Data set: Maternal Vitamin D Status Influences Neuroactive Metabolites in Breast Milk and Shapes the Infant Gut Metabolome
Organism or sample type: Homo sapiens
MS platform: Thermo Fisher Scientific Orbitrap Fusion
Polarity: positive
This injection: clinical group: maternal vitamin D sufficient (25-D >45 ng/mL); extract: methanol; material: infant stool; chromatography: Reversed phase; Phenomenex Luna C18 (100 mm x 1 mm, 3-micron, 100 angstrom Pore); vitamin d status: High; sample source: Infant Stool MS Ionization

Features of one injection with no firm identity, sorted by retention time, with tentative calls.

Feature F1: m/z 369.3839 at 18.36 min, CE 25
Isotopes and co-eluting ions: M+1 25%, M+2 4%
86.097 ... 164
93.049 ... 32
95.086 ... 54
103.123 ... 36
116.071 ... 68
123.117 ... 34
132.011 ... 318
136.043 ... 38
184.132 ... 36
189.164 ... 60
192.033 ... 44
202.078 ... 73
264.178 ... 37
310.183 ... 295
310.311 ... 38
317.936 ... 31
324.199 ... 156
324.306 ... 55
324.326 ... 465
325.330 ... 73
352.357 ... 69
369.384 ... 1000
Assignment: Best ion formula, uncertain: C23H49N2O+.

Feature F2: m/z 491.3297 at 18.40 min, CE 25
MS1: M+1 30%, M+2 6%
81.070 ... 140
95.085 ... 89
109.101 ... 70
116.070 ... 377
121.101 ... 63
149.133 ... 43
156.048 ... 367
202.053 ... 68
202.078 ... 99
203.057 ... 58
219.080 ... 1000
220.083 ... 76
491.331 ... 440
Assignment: Tentative formulas, best first: C28H47N2O3S+ (75% of fragment height). Small ions: 121.101 C9H13+, 116.070 C5H10NO2+, 109.101 C8H13+, 95.085 C7H11+, 81.070 C6H9+.

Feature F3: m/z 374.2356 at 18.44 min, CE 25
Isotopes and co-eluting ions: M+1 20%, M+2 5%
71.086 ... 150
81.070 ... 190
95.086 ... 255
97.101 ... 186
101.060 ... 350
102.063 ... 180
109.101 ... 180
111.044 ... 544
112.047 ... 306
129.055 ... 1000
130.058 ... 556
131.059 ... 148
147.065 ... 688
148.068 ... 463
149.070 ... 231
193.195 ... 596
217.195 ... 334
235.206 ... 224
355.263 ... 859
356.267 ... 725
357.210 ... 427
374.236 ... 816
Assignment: Losses from the precursor: NH3 to 357.210. Small ions: 147.065 C6H11O4+, 129.055 C6H9O3+, 111.044 C6H7O2+, 109.101 C8H13+, 101.060 C5H9O2+, 97.101 C7H13+, 95.086 C7H11+, 81.070 C6H9+, 71.086 C5H11+.
